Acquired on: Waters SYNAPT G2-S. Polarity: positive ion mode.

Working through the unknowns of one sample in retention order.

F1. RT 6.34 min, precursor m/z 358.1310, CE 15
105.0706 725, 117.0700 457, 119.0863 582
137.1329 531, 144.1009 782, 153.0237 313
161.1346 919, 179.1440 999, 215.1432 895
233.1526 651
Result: By mass alone: 137.1329 C10H17+, 119.0863 C9H11+, 117.0700 C9H9+, 105.0706 C8H9+. Formula candidates: C16H24NO6S+ 0.42. The spectrum may be mixed.

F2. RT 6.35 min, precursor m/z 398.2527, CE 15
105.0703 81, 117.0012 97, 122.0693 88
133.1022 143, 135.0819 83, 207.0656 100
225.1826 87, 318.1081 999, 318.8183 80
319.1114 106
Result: By mass alone: 133.1022 C10H13+, 105.0703 C8H9+.

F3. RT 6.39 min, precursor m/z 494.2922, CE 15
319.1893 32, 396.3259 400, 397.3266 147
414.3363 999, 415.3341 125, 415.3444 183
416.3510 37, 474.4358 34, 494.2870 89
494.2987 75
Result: C27H44NO5S+; most likely C27H43NO5S as [M+H]+. No structure assigned.
Assigned peaks: 494.2987 C27H44NO5S+ (precursor); 414.3363 C27H44NO2+ loss of SO3; 396.3259 C27H42NO+ loss of H2O4S

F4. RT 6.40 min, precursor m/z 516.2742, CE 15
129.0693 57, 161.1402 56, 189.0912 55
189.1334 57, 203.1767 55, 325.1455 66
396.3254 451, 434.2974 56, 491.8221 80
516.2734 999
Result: C27H43NNaO5S+; most likely C27H43NO5S as [M+Na]+. No structure assigned. Another ion of the same compound would help confirm this.
Assigned peaks: 516.2734 C27H43NNaO5S+ (precursor); 396.3254 C25H43NNaO+ loss of C2O4S; 189.0912 C12H13O2+; 129.0693 C10H9+

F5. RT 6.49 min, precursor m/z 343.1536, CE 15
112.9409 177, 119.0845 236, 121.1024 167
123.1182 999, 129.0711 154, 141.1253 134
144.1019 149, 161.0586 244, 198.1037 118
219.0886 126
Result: Ion formula probably C20H23O5+.
Assigned peaks: 161.0586 C10H9O2+ loss of C10H14O3; 129.0711 C10H9+; 123.1182 C9H15+; 121.1024 C9H13+; 119.0845 C9H11+

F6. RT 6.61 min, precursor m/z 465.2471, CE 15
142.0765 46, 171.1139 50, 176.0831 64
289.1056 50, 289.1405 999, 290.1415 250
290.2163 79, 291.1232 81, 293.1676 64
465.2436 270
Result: Ion formula probably C25H37O8+. This scan alone may not settle the call. Some main peaks are unassigned, so the spectrum may be mixed.

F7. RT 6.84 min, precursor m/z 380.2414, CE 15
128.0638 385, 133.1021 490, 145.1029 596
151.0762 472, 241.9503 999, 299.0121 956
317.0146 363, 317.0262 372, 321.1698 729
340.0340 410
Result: Ion formula C19H35NNaO5+; adduct and structure open. Another ion of the same compound would help confirm this. Some main peaks are unassigned, so the spectrum may be mixed. The spectrum may be mixed.

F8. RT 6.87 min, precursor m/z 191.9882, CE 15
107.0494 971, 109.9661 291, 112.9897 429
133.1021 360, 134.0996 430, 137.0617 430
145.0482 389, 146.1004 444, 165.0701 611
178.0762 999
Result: Unknown.

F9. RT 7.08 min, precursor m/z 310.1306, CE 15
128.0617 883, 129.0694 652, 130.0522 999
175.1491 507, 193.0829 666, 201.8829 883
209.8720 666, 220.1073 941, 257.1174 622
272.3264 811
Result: No annotation. The spectrum may be mixed.

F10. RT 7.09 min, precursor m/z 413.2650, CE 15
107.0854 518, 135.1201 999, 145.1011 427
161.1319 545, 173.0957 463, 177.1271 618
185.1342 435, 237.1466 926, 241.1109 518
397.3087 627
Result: Ion formula probably C24H38NaO4+. This spectrum alone may not be enough to confirm it. The spectrum may be mixed.

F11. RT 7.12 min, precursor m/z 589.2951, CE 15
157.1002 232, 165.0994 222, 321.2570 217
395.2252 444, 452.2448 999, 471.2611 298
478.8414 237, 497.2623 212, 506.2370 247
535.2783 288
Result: Ion formula probably C30H46NaO10+. This scan alone may not settle the call.
Assigned peaks: 395.2252 C18H35O9+ loss of C12H11NaO

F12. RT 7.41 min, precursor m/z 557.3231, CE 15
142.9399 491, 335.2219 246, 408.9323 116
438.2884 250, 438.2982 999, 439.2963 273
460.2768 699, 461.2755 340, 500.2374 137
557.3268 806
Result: Not annotated.

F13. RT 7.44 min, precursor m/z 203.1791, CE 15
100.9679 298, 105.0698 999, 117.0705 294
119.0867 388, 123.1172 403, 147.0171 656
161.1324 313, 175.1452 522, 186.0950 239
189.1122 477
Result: Ion formula C15H23+; adduct and structure open.

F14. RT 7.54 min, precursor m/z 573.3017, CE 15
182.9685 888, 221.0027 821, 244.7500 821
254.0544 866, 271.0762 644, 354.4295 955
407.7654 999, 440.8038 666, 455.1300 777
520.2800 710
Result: Ion formula probably C30H46NaO9+. Another ion of the same compound would help confirm this. Some main peaks are unassigned, so the spectrum may be mixed.

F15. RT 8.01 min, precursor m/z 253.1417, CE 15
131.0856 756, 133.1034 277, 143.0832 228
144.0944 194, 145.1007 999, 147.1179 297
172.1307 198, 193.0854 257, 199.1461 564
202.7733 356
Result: By mass alone: 131.0856 C10H11+.

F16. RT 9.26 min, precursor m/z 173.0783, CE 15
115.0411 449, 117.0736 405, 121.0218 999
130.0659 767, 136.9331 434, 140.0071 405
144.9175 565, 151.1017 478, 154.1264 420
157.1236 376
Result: Unassigned.

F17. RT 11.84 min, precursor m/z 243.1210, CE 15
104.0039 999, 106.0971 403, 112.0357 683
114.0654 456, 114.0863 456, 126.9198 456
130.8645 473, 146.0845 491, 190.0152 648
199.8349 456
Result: By mass alone: 114.0654 C4H8N3O+, 106.0971 C3H12N3O+. The spectrum may be mixed.

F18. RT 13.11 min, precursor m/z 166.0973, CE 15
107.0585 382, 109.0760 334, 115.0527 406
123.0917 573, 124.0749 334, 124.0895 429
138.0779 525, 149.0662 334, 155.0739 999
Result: Ion formula probably C8H12N3O+. The spectrum may be mixed.
